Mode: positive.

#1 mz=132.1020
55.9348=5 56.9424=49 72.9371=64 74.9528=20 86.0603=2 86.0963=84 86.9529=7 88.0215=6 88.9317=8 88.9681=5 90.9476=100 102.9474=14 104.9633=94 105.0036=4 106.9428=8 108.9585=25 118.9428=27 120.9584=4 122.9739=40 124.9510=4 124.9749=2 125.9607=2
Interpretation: Ion formula C6H14NO2+; adduct and structure open. Much of the strong signal is not assigned to this ion. Retention time: 2.2 min.

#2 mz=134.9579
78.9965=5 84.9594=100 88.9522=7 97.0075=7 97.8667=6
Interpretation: Likely inorganic or metal-containing ion. Retention time: 2.2 min.

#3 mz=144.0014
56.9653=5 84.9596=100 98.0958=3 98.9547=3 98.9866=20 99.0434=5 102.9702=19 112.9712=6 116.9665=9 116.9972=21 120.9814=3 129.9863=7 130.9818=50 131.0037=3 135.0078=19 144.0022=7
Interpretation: Likely inorganic or metal-containing ion. Retention time: 2.2 min.

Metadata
Organism or sample type: Mus musculus
MS platform: Q Exactive HF
Study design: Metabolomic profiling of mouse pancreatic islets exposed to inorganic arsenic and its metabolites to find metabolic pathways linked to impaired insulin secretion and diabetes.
Material: pancreatic islets
Project: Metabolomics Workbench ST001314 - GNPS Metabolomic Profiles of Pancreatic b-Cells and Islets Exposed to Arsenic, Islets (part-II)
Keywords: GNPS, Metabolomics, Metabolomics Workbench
